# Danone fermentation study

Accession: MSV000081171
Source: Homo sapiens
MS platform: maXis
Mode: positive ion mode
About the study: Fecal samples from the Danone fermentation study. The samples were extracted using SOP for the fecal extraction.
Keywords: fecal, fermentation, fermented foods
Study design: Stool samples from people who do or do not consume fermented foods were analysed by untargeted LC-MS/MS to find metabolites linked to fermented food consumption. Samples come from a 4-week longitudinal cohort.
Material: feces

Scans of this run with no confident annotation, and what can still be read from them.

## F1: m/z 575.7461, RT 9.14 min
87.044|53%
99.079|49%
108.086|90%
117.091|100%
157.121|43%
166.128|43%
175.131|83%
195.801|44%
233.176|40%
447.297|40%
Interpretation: By mass alone: 117.091 C6H13O2+, 87.044 C4H7O2+. No confident formula. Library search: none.

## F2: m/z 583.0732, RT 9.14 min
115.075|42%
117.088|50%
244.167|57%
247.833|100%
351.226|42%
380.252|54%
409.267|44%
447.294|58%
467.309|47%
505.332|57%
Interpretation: By mass alone: 115.075 C6H11O2+. No confident formula. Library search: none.

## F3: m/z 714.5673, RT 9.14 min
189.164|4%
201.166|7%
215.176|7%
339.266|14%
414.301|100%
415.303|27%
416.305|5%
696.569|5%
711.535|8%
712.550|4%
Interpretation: Ion formula C44H76NO6+; adduct and structure open. This scan alone may not settle the call.

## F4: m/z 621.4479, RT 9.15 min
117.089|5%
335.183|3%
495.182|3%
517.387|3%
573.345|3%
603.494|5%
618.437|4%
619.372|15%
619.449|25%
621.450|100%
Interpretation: Best ion formula, uncertain: C38H62NaO5+. Another ion of the same compound would help confirm this.

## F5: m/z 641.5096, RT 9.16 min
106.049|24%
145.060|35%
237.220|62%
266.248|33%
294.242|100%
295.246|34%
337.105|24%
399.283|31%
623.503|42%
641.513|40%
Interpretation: Ion C36H69N2O7+, likely [M+H]+ of C36H68N2O7; structure open. Likely class: Carboxylic acids and derivatives. (p = 0.96).
Possible structures for C36H68N2O7 [M+H]+ (probability): 0.14 Topostin D (D640), CCCCCCCCCCCCCC(CC(=O)NCC(=O)NC(CO)C(=O)O)OC(=O)CCCCCCCCCCCC(C)C; 0.14 CC(C)CCCCCCCCCCCC(=O)OC(CCCCCCCCCCC(C)C)CC(=O)NCC(=O)NC(CO)C(=O)O; 0.04 NAGlySer 15:0/16:0, CCCCCCCCCCCCCCC(=O)OC(CCCCCCCC)CCCCCCC(=O)NCC(=O)NC(CO)C(=O)O; 0.68 other

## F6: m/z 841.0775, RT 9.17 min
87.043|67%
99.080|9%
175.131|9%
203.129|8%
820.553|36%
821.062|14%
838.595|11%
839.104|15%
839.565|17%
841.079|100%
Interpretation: By mass alone: 99.080 C6H11O+, 87.043 C4H7O2+. No confident formula. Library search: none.

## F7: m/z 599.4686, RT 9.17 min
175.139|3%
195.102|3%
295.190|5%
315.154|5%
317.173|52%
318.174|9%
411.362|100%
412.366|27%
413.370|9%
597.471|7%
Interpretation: Best ion formula, uncertain: C38H63O5+. This scan alone may not settle the call. (p = 0.71)

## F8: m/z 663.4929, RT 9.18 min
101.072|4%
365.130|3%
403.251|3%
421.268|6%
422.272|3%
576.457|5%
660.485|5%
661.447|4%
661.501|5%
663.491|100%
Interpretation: Best ion formula, uncertain: C36H68N2NaO7+. This scan alone may not settle the call.

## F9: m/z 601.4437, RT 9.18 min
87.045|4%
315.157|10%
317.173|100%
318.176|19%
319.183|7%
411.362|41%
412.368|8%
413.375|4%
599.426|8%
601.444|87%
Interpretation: Best ion formula, uncertain: C37H61O6+. This scan alone may not settle the call.

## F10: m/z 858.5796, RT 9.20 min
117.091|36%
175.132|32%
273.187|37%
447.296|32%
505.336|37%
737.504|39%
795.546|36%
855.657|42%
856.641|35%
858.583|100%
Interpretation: No confident formula. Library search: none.

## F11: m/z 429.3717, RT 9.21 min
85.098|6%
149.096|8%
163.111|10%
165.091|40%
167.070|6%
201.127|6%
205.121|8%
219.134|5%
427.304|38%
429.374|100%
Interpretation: Ion formula C29H49O2+; adduct and structure open. This scan alone may not settle the call. (p = 0.97)

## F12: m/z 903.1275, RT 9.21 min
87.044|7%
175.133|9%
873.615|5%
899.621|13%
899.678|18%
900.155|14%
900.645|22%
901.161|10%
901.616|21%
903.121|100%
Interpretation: By mass alone: 87.044 C4H7O2+. No confident formula. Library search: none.

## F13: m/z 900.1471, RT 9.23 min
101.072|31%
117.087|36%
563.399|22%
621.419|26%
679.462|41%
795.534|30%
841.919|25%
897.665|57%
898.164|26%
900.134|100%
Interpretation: No confident formula. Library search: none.

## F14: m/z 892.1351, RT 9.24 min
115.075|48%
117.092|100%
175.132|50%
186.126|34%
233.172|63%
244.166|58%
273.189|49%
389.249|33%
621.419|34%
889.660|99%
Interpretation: By mass alone: 115.075 C6H11O2+. No confident formula. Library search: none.

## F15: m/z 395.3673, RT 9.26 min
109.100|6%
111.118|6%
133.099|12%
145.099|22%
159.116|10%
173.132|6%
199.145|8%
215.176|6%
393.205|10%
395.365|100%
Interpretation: Best ion formula, uncertain: C29H47+. This scan alone may not settle the call.
